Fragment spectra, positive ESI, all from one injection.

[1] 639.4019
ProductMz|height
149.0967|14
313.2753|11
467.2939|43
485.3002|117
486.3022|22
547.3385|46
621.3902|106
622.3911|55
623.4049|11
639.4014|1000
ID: Fragments: 621.3902 C40H54NaO4+, 547.3385 C33H48NaO5+. C40H56NaO5+; most likely C40H56O5 as [M+Na]+. No structure assigned. Class: Prenol lipids. RT = 448 s.
Chance of each structure for C40H56O5 [M+Na]+: Fucoxanthinol, CC(C=C=C1C(C)(C)CC(O)CC1(C)O)=CC=CC(C)=CC=CC=C(C)C=CC=C(C)C(=O)CC12OC1(C)CC(O)CC2(C)C (0.29); Allenicmytiloxanthin, CC(C=C=C1C(C)(C)CC(O)CC1(C)O)=CC=CC(C)=CC=CC=C(C)C=CC=C(C)C(O)=CC(=O)C1(C)CC(O)CC1(C)C (0.03); not listed (0.68)

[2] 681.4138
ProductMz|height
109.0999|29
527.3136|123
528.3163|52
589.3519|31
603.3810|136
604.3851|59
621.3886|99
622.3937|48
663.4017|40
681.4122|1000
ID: Main product ions: 663.4017 C42H56NaO5+, 603.3810 C40H52NaO3+, 527.3136 C33H44NaO4+. [M+Na]+ of C42H58O6, probably Fucoxanthin, CC(=O)OC1CC(C)(C)C(=C=CC(C)=CC=CC(C)=CC=CC=C(C)C=CC=C(C)C(=O)CC23OC2(C)CC(O)CC3(C)C)C(C)(O)C1. Class: Prenol lipids. RT = 515 s.
Chance of each structure for C42H58O6 [M+Na]+: Fucoxanthin, CC(=O)OC1CC(C)(C)C(=C=CC(C)=CC=CC(C)=CC=CC=C(C)C=CC=C(C)C(=O)CC23OC2(C)CC(O)CC3(C)C)C(C)(O)C1 (0.81); CC(=O)OC1CC(C)(C)C2(C=CC(C)=CC=CC(C)=CC=CC=C(C)C=CC=C(C)C(=O)CC34OC3(C)CC(O)CC4(C)C)OC2(C)C1 (0.03); not listed (0.16)

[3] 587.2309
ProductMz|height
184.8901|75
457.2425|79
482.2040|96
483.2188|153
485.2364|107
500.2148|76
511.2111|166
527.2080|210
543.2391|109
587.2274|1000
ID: Fragment formulas: 527.2080 C33H27N4O3+, 483.2188 C32H27N4O+. Best ion formula, uncertain: C35H31N4O5+. RT = 579 s.
Chance of each structure for C35H30N4O5 [M+H]+: C=CC1=C(C)c2cc3[nH]c(cc4nc(c5c6[nH]c(cc1n2)c(C)c6C(O)=C5C(=O)OC)C(C=CC(=O)O)=C4C)c(C)c3C=C (0.24); C=CC1=C(C)c2cc3[nH]c(cc4nc(c5c6[nH]c(cc1n2)c(C)c6C(=O)C5C(=O)OC)C(C=CC1OO1)=C4C)c(C)c3C=C (0.03); not listed (0.73)

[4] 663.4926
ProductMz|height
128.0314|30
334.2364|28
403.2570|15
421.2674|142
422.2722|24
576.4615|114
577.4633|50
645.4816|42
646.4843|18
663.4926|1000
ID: Fragment formulas: 645.4816 C36H66N2NaO6+, 421.2674 C21H38N2NaO5+, 128.0314 C3H7NNaO3+. [M+Na]+ of C36H68N2O7; a weak lead is Topostin D (D640), CCCCCCCCCCCCCC(CC(=O)NCC(=O)NC(CO)C(=O)O)OC(=O)CCCCCCCCCCCC(C)C or something close to it. Class: Carboxylic acids and derivatives. RT = 616 s.
Chance of each structure for C36H68N2O7 [M+Na]+: CC(C)CCCCCCCCCCCC(=O)OC(CCCCCCCCCCC(C)C)CC(=O)NCC(=O)NC(CO)C(=O)O (0.30); Topostin D (D640), CCCCCCCCCCCCCC(CC(=O)NCC(=O)NC(CO)C(=O)O)OC(=O)CCCCCCCCCCCC(C)C (0.11); NAGlySer 15:0/16:0, CCCCCCCCCCCCCCC(=O)OC(CCCCCCCC)CCCCCCC(=O)NCC(=O)NC(CO)C(=O)O (0.04); CC(C)CCCCCCCCCCCC(CC(=O)NCC(=O)NC(CO)C(=O)O)OC(=O)CCCCCCCCCCC(C)C (in silico) (0.03); not listed (0.52)

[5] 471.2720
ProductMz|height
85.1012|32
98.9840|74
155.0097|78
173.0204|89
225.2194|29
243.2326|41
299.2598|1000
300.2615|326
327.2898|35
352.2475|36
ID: Best ion formula, uncertain: C21H44O9P+. This ion alone may not settle the call. RT = 406 s

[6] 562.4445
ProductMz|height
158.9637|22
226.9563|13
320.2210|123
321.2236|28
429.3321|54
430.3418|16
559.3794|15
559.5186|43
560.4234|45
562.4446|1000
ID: Composition C32H61NNaO5+; not identified further. This ion alone may not settle the call. RT = 623 s

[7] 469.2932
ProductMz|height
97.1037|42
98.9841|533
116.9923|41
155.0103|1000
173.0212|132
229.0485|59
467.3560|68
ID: Fragments: 155.0103 C3H8O5P+, 98.9841 H4O4P+. A weak lead: LPG O-16:1, C22H45O8P, [M+H]+. RT = 457 s

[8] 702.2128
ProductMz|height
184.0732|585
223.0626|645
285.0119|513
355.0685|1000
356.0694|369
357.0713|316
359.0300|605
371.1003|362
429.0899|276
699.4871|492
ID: Likely siloxane background ion. RT = 594 s

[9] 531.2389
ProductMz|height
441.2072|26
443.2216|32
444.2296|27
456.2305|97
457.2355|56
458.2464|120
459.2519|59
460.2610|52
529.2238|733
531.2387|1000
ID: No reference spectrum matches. Ranked ion formulas (unconfirmed): C33H31N4O3+ 0.19. RT = 557 s

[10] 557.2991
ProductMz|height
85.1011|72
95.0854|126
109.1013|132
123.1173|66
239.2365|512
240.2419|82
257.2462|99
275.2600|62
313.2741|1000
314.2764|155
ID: Fragment formulas: 313.2741 C19H37O3+, 239.2365 C16H31O+, 109.1013 C8H13+, 95.0854 C7H11+. A weak lead: SQMG 16:0, C25H48O11S, [M+H]+. RT = 427 s

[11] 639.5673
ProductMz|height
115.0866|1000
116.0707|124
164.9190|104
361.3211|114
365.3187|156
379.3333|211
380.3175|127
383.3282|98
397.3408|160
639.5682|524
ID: Peaks explained: 379.3333 C23H43N2O2+, 115.0866 C5H11N2O+. C38H75N2O5+; most likely C38H74N2O5 as [M+H]+. No structure assigned. Class: Carboxylic acids and derivatives. RT = 533 s.
Chance of each structure for C38H74N2O5 [M+H]+: CCCCCCCCCCCCCCC(=O)OC(CCCCCCCCC)CCCCCCCC(=O)NC(CCCN)C(=O)O (0.11); CCCCCCCCCCCCCCCC(CC(=O)NC(CCCN)C(=O)O)OC(=O)CCCCCCCCCCCC(C)C (in silico) (0.04); not listed (0.85)

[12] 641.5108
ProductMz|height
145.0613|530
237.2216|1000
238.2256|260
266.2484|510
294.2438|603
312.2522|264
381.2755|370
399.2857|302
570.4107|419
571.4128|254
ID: Fragments: 294.2438 C18H32NO2+, 237.2216 C16H29O+, 145.0613 C5H9N2O3+. C36H69N2O7+; most likely C36H68N2O7 as [M+H]+. No structure assigned. Class: Carboxylic acids and derivatives. RT = 617 s.
Chance of each structure for C36H68N2O7 [M+H]+: Topostin D (D640), CCCCCCCCCCCCCC(CC(=O)NCC(=O)NC(CO)C(=O)O)OC(=O)CCCCCCCCCCCC(C)C (0.21); CC(C)CCCCCCCCCCCC(=O)OC(CCCCCCCCCCC(C)C)CC(=O)NCC(=O)NC(CO)C(=O)O (0.20); NAGlySer 15:0/16:0, CCCCCCCCCCCCCCC(=O)OC(CCCCCCCC)CCCCCCC(=O)NCC(=O)NC(CO)C(=O)O (0.13); not listed (0.46)

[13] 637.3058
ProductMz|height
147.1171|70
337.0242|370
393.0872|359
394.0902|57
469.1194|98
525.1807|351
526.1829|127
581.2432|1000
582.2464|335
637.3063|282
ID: Main product ions: 581.2432 C29H43O8P2+, 393.0872 C15H23O8P2+, 337.0242 C11H15O8P2+. Best ion formula, uncertain: C33H51O8P2+. RT = 510 s.
Chance of each structure for C33H50O8P2 [M+H]+: CC(C)(C)c1ccc(OP2(=O)OCC3(CO2)COP(=O)(Oc2ccc(C(C)(C)C)cc2C(C)(C)C)OC3)c(C(C)(C)C)c1 (0.47); not listed (0.53)

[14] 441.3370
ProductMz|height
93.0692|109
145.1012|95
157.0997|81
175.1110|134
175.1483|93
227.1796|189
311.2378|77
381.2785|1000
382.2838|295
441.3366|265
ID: Best ion formula, uncertain: C29H45O3+. This scan alone may not settle the call. RT = 538 s

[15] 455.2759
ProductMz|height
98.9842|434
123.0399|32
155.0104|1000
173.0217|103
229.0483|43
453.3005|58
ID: C21H44O8P+; most likely C21H43O8P as [M+H]+. No structure assigned. Class: Glycerophospholipids. RT = 419 s

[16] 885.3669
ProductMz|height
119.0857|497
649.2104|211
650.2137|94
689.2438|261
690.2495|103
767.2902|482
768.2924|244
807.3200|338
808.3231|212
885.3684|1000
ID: [M+H]+ of C53H58O8P2; best candidate, uncertain: CC(C)(c1ccccc1)c1ccc(OP2(=O)OCC3(CO2)COP(=O)(Oc2ccc(C(C)(C)c4ccccc4)cc2C(C)(C)c2ccccc2)OC3)c(C(C)(C)c2ccccc2)c1. RT = 570 s.
Chance of each structure for C53H58O8P2 [M+H]+: CC(C)(c1ccccc1)c1ccc(OP2(=O)OCC3(CO2)COP(=O)(Oc2ccc(C(C)(C)c4ccccc4)cc2C(C)(C)c2ccccc2)OC3)c(C(C)(C)c2ccccc2)c1 (0.55); not listed (0.45)

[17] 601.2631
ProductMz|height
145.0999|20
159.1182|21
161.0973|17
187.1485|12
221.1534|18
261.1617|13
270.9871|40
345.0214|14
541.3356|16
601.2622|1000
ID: Main product ions: 345.0214 C14H10NaO9+, 221.1534 C14H21O2+, 187.1485 C14H19+. Best ion formula, uncertain: C30H42NaO11+. RT = 426 s

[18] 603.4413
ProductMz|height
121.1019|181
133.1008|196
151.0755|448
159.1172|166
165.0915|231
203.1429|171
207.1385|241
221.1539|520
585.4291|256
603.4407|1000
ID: Peaks explained: 221.1539 C14H21O2+, 151.0755 C9H11O2+. Best ion formula, uncertain: C40H59O4+. Class: Prenol lipids. RT = 414 s

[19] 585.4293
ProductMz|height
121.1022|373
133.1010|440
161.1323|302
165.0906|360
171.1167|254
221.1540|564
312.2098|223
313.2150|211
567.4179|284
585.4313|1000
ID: Peaks explained: 221.1540 C14H21O2+, 133.1010 C10H13+. C40H57O3+; most likely C40H56O3 as [M+H]+. No structure assigned. Class: Prenol lipids. RT = 413 s.
Chance of each structure for C40H56O3 [M+H]+: Antheraxanthin, CC(C=CC=C(C)C=CC1=C(C)CC(O)CC1(C)C)=CC=CC=C(C)C=CC=C(C)C=CC12OC1(C)CC(O)CC2(C)C (0.16); capsanthin, CC(C=CC=C(C)C=CC(=O)C1(C)CC(O)CC1(C)C)=CC=CC=C(C)C=CC=C(C)C=CC1=C(C)CC(O)CC1(C)C (0.08); not listed (0.76)

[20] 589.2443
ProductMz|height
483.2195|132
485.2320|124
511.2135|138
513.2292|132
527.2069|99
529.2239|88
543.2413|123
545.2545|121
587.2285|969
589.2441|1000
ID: Assigned ions: 545.2545 C34H33N4O3+, 527.2069 C33H27N4O3+, 513.2292 C33H29N4O2+, 511.2135 C33H27N4O2+. Best ion formula, uncertain: C35H33N4O5+. RT = 528 s

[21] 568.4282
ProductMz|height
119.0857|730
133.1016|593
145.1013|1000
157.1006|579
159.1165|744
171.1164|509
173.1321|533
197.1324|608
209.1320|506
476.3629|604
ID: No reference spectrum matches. Formula: undetermined. Fragments with one fitting formula: 173.1321 C13H17+, 159.1165 C12H15+, 145.1013 C11H13+, 133.1016 C10H13+, 119.0857 C9H11+. RT = 587 s

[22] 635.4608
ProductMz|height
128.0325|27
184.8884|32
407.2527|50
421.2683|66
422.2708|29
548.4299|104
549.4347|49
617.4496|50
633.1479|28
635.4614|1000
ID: Peaks explained: 617.4496 C34H62N2NaO6+, 421.2683 C21H38N2NaO5+, 407.2527 C20H36N2NaO5+. C34H64N2NaO7+; most likely C34H64N2O7 as [M+Na]+. No structure assigned. Class: Carboxylic acids and derivatives. RT = 585 s.
Chance of each structure for C34H64N2O7 [M+Na]+: CC(C)CCCCCCCCCCC(CC(=O)NCC(=O)NC(CO)C(=O)O)OC(=O)CCCCCCCCCC(C)C (in silico) (0.07); CCCCCCCCCCCCC(=O)OC(CCCCCCCC)CCCCCCC(=O)NCC(=O)NC(CO)C(=O)O (0.06); CC(C)CCCCCCCCCCC(=O)OC(CCCCCCCCCC(C)C)CC(=O)NCC(=O)NC(CO)C(=O)O (in silico) (0.04); CCCCCCCCCCCCCC(=O)OC(CCCCCCC)CCCCCCC(=O)NCC(=O)NC(CO)C(=O)O (0.04); not listed (0.79)

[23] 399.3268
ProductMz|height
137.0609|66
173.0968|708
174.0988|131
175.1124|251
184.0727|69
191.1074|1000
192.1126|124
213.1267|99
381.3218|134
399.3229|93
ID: C27H43O2+; most likely C27H42O2 as [M+H]+. No structure assigned. Class: Steroids and steroid derivatives. RT = 527 s.
Chance of each structure for C27H42O2 [M+H]+: CC(C)CCCC(C)C1CCC2C3=C(CCC21C)C1(C)CCC(O)CC1=CC3=O (0.44); CC1=C(C=CC2=CCCC3(C)C2CCC3C(C)CCCC(C)C)CC(O)CC1=O (0.06); not listed (0.50)

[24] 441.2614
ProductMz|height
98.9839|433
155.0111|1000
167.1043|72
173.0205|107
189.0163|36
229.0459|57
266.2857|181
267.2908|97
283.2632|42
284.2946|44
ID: Assigned ions: 173.0205 C3H10O6P+, 155.0111 C3H8O5P+, 98.9839 H4O4P+. A weak lead: LPG O-14:1, C20H41O8P, [M+H]+. RT = 398 s

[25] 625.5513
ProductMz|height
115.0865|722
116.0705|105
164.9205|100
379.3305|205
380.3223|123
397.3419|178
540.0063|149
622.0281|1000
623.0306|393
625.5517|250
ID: Assigned ions: 397.3419 C23H45N2O3+, 116.0705 C5H10NO2+, 115.0865 C5H11N2O+. Composition C37H73N2O5+; not identified further. Some main peaks are unassigned, so the spectrum may be mixed. RT = 521 s

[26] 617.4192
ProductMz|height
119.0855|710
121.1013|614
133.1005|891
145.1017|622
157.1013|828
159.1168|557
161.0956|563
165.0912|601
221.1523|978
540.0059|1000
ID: Fragment formulas: 157.1013 C12H13+, 133.1005 C10H13+. Best ion formula, uncertain: C40H57O5+. RT = 412 s

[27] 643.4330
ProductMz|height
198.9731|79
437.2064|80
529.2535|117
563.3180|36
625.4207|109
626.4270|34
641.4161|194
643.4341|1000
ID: Best ion formula, uncertain: C40H60NaO5+. This scan alone may not settle the call. RT = 439 s

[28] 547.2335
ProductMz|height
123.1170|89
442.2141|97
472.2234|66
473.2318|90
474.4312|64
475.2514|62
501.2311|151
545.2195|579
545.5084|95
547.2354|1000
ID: Main product ions: 473.2318 C30H33O5+, 123.1170 C9H15+. Best ion formula, uncertain: C32H35O8+. RT = 512 s

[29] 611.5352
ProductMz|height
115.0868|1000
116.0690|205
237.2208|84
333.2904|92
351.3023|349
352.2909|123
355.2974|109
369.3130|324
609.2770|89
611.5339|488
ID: Fragments: 333.2904 C21H37N2O+, 237.2208 C16H29O+, 115.0868 C5H11N2O+. C36H71N2O5+; most likely C36H70N2O5 as [M+H]+. No structure assigned. RT = 505 s

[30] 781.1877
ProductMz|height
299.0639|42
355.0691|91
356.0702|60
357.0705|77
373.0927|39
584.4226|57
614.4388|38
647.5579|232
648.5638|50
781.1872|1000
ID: Likely siloxane background ion. This scan alone may not settle the call. RT = 624 s

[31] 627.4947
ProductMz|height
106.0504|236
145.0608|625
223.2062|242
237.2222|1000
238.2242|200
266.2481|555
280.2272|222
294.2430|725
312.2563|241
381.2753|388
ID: Main product ions: 381.2753 C21H37N2O4+, 294.2430 C18H32NO2+, 266.2481 C17H32NO+, 237.2222 C16H29O+, 223.2062 C15H27O+, 145.0608 C5H9N2O3+. C35H67N2O7+; most likely C35H66N2O7 as [M+H]+. No structure assigned. Class: Carboxylic acids and derivatives. RT = 605 s.
Chance of each structure for C35H66N2O7 [M+H]+: NAGlySer 14:0/16:0, CCCCCCCCCCCCCC(=O)OC(CCCCCCCC)CCCCCCC(=O)NCC(=O)NC(CO)C(=O)O (0.10); CC(C)CCCCCCCCCCC(=O)OC(CCCCCCCCCCC(C)C)CC(=O)NCC(=O)NC(CO)C(=O)O (in silico) (0.05); CCCCCCCCCCCCCCC(=O)OC(CCCCCCC)CCCCCCC(=O)NCC(=O)NC(CO)C(=O)O (0.04); CCCCCCCCCCCCCC(=O)OC(CCCCCCCCCCCCC)CC(=O)NCC(=O)NC(CO)C(=O)O (in silico) (0.04); not listed (0.77)

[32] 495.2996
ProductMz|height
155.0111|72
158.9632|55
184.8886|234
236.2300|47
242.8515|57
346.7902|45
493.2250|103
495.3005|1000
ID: Best ion formula, uncertain: C33H39N2O2+. This scan alone may not settle the call. RT = 572 s

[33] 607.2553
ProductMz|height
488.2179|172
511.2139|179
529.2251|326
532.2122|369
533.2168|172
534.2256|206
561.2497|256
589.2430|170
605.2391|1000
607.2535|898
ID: C35H35N4O6+; most likely C35H34N4O6 as [M+H]+. No structure assigned. Class: Tetrapyrroles and derivatives. RT = 476 s.
Chance of each structure for C35H34N4O6 [M+H]+: C=Cc1c(C)c2cc3nc(cc4[nH]c(cc5nc(cc1[nH]2)C(C)=C5CCC(=O)O)c(C)c4C=CC(=O)O)C(CCC(=O)O)=C3C (0.29); C=CC1=C(C)C2=NC1=CC1=NC(=CC3=NC(=C(CC(=O)OC)C4=NC(=C2)C(C)=C4CCC(=O)O)C(C(=O)O)=C3C)C(CC)=C1C (in silico) (0.05); not listed (0.66)

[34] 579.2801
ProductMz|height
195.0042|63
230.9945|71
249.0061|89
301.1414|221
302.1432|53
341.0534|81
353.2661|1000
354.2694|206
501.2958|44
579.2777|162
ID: Assigned ions: 353.2661 C19H38NaO4+, 341.0534 C11H17O10S+, 249.0061 C8H9O7S+. Likely the lipid SQMG 16:0 (C25H48O11S, [M+Na]+). RT = 426 s

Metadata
Sample origin: Kyphosus
Instrument: maXis
Preparation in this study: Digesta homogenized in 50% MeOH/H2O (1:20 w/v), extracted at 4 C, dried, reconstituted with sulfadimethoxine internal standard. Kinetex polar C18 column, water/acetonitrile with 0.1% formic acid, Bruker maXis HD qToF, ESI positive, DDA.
Sample: gut section: hindgut; material: gut digesta; method: polar C18, ESI positive, DDA, maXis HD; extract: 50% MeOH/H2O
Data set: Fishgut Samples from Kona June 2019
Keywords: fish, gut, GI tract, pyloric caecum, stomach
